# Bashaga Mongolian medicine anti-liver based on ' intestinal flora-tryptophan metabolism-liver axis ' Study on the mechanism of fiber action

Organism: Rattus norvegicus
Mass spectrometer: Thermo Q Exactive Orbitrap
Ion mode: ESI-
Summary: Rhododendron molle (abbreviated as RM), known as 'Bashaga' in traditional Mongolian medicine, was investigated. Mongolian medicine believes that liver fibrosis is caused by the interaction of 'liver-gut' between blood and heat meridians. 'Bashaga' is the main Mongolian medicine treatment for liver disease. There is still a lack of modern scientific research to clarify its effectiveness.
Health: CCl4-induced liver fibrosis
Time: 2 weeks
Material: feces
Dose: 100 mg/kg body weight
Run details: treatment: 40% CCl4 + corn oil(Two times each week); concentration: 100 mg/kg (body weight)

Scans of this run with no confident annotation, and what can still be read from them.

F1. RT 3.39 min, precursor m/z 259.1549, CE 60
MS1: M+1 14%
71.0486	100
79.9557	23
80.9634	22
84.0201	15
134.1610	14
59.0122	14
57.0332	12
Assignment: Composition C13H23O5-; not identified further. Much of the strong signal is not assigned to this ion.

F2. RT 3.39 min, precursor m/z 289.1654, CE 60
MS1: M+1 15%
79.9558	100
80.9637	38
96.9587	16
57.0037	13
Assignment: Tentative composition C14H25O6-. This scan alone may not settle the call. Much of the strong signal is not assigned to this ion.

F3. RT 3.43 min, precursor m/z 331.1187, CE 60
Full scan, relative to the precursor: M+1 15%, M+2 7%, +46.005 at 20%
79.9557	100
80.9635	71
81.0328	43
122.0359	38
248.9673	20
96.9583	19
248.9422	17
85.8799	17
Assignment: Tentative composition C18H19O6-. Another ion of the same compound would help confirm this. Much of the strong signal is not assigned to this ion.

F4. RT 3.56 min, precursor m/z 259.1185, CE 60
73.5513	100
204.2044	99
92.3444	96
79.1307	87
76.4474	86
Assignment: Tentative composition C12H19O6-. This scan alone may not settle the call. Much of the strong signal is not assigned to this ion. The spectrum may be mixed.

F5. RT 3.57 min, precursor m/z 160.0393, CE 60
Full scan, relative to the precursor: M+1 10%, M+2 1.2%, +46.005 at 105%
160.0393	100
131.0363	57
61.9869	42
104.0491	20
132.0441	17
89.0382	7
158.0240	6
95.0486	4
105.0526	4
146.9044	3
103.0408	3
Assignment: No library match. No confident formula. Mass differences fit CO to 132.0441. Fragments with one fitting formula: 103.0408 C4H7O3-.

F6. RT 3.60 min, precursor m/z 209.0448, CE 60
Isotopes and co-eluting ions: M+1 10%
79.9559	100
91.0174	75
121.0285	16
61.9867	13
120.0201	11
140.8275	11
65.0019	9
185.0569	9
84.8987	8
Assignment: Tentative composition C10H9O5-. Much of the strong signal is not assigned to this ion.

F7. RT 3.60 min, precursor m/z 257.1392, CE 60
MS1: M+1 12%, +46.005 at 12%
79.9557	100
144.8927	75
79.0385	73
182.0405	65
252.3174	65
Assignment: Tentative composition C13H21O5-. Much of the strong signal is not assigned to this ion.

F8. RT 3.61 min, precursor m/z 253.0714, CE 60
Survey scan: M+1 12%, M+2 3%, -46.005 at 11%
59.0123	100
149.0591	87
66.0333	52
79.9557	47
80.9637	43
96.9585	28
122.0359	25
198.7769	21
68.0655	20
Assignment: Tentative composition C12H13O6-. Much of the strong signal is not assigned to this ion.

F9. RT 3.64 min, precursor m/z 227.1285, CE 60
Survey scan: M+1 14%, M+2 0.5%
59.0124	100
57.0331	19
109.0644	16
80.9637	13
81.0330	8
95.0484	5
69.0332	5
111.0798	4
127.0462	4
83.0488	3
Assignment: Tentative composition C12H19O4-. Much of the strong signal is not assigned to this ion.

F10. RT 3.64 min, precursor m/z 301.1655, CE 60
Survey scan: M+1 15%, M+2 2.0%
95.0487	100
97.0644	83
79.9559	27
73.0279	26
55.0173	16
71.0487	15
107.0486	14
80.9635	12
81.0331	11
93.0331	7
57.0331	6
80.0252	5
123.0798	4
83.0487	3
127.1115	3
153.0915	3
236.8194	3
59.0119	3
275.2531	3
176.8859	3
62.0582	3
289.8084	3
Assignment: Ion C15H25O6-, likely [M-H]- of C15H26O6; structure open. Much of the strong signal is not assigned to this ion.

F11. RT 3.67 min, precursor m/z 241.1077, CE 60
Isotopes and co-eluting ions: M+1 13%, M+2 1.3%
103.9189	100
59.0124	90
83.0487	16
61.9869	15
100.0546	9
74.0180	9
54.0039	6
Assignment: Reads as inorganic or metal-containing ion. This scan alone may not settle the call.

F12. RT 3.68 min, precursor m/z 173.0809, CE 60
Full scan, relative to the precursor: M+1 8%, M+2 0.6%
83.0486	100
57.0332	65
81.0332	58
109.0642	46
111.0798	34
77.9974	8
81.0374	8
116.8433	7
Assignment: Ion C8H13O4-, likely [M-H]- of C8H14O4; structure open. Much of the strong signal is not assigned to this ion.

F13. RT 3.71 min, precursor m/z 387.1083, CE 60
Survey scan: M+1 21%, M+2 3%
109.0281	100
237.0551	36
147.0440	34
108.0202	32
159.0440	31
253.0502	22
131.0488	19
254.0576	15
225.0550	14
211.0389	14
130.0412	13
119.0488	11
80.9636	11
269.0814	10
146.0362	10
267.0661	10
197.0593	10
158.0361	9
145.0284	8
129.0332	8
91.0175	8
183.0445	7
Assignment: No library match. No confident formula. Fragments with one fitting formula: 146.0362 C7H4N3O-, 130.0412 C7H4N3-.

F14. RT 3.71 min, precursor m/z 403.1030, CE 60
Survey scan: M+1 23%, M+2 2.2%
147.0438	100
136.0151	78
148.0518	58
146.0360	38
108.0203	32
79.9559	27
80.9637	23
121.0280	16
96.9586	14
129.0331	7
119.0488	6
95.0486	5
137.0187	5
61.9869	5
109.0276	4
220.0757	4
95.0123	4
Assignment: Tentative composition C20H19O9-. Another ion of the same compound would help confirm this.

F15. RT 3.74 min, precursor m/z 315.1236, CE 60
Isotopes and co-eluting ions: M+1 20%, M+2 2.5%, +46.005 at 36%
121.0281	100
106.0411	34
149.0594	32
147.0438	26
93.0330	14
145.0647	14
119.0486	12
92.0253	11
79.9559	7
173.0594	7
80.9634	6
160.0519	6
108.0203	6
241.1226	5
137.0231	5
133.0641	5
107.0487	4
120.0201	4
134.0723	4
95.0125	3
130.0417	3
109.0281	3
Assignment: Tentative composition C18H19O5-.

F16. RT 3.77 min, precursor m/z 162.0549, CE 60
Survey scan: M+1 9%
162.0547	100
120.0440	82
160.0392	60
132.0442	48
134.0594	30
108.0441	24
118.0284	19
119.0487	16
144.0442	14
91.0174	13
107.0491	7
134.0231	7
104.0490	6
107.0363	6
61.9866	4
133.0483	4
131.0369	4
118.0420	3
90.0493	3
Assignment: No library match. No confident formula. Mass differences fit H2O to 144.0442, CH2O to 132.0442, C2H2O to 120.0440, HNCO to 119.0487. Fragments with one fitting formula: 107.0363 C4H3N4-.

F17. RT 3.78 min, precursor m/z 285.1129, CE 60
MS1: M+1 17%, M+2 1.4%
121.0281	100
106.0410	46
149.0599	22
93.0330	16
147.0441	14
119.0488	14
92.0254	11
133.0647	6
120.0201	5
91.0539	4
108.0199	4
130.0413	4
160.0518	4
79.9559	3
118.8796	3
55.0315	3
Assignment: Tentative composition C17H17O4-.

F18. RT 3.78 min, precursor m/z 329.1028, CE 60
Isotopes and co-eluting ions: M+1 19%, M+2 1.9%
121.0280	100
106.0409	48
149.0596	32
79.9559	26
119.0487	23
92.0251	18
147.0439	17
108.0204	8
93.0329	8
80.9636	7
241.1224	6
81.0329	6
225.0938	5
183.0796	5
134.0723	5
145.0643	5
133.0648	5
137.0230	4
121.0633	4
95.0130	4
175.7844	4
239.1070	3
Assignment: Ion C18H17O6-, likely [M-H]- of C18H18O6; structure open.

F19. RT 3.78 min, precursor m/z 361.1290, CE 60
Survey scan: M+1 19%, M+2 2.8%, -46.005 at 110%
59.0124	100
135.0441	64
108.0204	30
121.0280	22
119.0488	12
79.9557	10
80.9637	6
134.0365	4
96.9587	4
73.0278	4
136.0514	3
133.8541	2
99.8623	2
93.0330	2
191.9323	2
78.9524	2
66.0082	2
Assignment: Tentative composition C19H21O7-. Another ion of the same compound would help confirm this.

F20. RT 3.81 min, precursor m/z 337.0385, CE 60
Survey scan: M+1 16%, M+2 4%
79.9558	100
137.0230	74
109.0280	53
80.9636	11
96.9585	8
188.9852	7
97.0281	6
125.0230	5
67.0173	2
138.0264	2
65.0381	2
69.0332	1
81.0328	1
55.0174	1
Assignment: Ion C15H13O7S-, likely [M-H]- of C15H14O7S; structure open.

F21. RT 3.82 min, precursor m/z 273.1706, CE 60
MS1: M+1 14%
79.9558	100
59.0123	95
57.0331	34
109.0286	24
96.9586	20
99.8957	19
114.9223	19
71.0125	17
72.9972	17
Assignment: Composition C14H25O5-; not identified further. This scan alone may not settle the call. Much of the strong signal is not assigned to this ion.

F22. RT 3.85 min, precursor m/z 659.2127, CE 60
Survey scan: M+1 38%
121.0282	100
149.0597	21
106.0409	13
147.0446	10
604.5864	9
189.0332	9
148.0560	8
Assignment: Tentative composition C36H35O12-. This scan alone may not settle the call.
